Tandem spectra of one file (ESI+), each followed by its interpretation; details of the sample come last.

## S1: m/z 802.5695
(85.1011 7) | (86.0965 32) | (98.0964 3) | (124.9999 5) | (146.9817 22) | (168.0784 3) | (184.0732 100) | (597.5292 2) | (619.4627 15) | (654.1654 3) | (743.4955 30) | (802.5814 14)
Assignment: Best ion formula, uncertain: C45H82NNaO7P+. Class: Glycerophospholipids. (p = 0.80). Eluted at 533 s.
Assigned peaks: 743.4955: C42H73NaO7P+ | 146.9817: C2H5NaO4P+ | 86.0965: C5H12N+ | 85.1011: C6H13+

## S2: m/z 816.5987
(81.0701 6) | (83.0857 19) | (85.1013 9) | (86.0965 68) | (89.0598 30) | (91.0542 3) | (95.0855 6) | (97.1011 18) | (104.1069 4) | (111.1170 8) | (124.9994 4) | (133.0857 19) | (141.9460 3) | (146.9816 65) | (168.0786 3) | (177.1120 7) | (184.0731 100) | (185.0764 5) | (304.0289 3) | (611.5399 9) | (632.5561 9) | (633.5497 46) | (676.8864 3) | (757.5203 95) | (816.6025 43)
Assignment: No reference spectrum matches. Formula: undetermined. By mass alone: 133.0857 C6H13O3+, 111.1170 C8H15+, 97.1011 C7H13+, 95.0855 C7H11+, 89.0598 C4H9O2+, 86.0965 C5H12N+, 85.1013 C6H13+, 83.0857 C6H11+, 81.0701 C6H9+. Possible markers: 133.0857 (polyethylene glycol unit), 89.0598 (polyethylene glycol unit). Eluted at 535 s.

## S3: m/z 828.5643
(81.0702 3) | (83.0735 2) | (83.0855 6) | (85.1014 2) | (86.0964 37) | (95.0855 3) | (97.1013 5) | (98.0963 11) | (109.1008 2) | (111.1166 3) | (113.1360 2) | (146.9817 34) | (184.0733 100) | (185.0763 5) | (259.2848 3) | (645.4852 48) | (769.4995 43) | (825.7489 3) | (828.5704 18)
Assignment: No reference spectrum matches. Formula: undetermined. By mass alone: 98.0963 C6H12N+, 86.0964 C5H12N+, 83.0855 C6H11+. Eluted at 542 s.

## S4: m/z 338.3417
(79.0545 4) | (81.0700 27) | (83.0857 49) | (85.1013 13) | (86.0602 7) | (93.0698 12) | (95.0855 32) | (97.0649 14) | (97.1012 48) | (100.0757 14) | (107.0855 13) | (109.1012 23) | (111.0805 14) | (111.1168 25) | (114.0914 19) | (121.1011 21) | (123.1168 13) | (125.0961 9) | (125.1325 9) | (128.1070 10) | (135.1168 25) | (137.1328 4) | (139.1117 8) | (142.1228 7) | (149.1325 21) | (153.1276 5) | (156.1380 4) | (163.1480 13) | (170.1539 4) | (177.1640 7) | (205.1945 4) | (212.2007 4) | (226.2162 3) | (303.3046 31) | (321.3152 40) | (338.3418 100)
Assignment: C22H44NO+; most likely C22H43NO as [M+H]+. No structure assigned. Class: Fatty Acyls. (p = 0.98). Eluted at 543 s.
Assigned peaks: 338.3418: precursor | 321.3152: C22H41O+ | 303.3046: C22H39+ | 226.2162: C14H28NO+ | 212.2007: C13H26NO+ | 177.1640: C13H21+ | 170.1539: C10H20NO+ | 163.1480: C12H19+ | 156.1380: C9H18NO+ | 153.1276: C10H17O+ | 149.1325: C11H17+ | 142.1228: C8H16NO+ | 139.1117: C9H15O+ | 137.1328: C10H17+ | 135.1168: C10H15+ | 128.1070: C7H14NO+ | 125.1325: C9H17+ | 125.0961: C8H13O+ | 123.1168: C9H15+ | 121.1011: C9H13+ | 114.0914: C6H12NO+ | 111.1168: C8H15+ | 111.0805: C7H11O+ | 109.1012: C8H13+ | 107.0855: C8H11+ | 100.0757: C5H10NO+ | 97.1012: C7H13+ | 97.0649: C6H9O+ | 95.0855: C7H11+ | 93.0698: C7H9+ | 86.0602: C4H8NO+ | 85.1013: C6H13+ | 83.0857: C6H11+ | 81.0700: C6H9+ | 79.0545: C6H7+

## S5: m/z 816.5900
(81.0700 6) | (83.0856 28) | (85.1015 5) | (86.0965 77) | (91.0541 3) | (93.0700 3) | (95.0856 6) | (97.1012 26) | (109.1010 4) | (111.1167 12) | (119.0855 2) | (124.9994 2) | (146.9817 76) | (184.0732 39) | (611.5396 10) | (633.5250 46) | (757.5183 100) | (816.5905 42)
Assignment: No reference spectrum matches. Formula: undetermined. Losses from the precursor: C3H9N to 757.5183. By mass alone: 111.1167 C8H15+, 97.1012 C7H13+, 95.0856 C7H11+, 86.0965 C5H12N+, 85.1015 C6H13+, 83.0856 C6H11+, 81.0700 C6H9+. Eluted at 544 s.

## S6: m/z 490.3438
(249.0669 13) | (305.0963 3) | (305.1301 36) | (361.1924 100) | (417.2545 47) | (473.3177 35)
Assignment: Best ion formula, uncertain: C29H49NO3P+. Class: Benzene and substituted derivatives. (p = 0.78). Eluted at 545 s.
Structure candidates for C29H45O3P [M+NH4]+, most likely first: bis(2,4-ditert-butylphenyl) methyl phosphite, COP(Oc1ccc(C(C)(C)C)cc1C(C)(C)C)Oc1ccc(C(C)(C)C)cc1C(C)(C)C (30%) | CC(C)(C)c1ccc(OP(C)(=O)Oc2ccc(C(C)(C)C)cc2C(C)(C)C)c(C(C)(C)C)c1 (11%) | none of these (59%)
Assigned peaks: 473.3177: C29H46O3P+ | 417.2545: C25H38O3P+ | 361.1924: C21H30O3P+ | 305.1301: C17H22O3P+ | 249.0669: C13H14O3P+

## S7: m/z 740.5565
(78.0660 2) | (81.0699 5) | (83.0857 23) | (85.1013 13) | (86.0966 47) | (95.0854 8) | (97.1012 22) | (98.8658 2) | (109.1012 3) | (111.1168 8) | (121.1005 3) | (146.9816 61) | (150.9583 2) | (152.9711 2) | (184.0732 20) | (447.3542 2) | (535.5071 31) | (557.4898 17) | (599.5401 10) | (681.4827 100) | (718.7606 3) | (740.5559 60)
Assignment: Best ion formula, uncertain: C40H80NNaO7P+. (p = 0.85). Eluted at 547 s.
Assigned peaks: 740.5559: precursor | 681.4827: C37H71NaO7P+ | 146.9816: C2H5NaO4P+ | 111.1168: C8H15+ | 97.1012: C7H13+ | 95.0854: C7H11+ | 86.0966: C5H12N+ | 85.1013: C6H13+ | 83.0857: C6H11+ | 81.0699: C6H9+

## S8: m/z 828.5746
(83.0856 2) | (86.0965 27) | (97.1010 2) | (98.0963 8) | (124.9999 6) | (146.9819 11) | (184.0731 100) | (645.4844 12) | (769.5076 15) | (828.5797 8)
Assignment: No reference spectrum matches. Formula: undetermined. By mass alone: 98.0963 C6H12N+, 86.0965 C5H12N+. Eluted at 553 s.

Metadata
Sample origin: Tunicata
Instrument: 6545 Q-TOF LC/MS
Study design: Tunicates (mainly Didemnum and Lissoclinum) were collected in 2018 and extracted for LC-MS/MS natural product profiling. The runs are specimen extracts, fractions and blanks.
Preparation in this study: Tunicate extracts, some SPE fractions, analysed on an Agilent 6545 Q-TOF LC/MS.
Method: Agilent 6545 Q-TOF LC/MS
Material: tunicate
Project: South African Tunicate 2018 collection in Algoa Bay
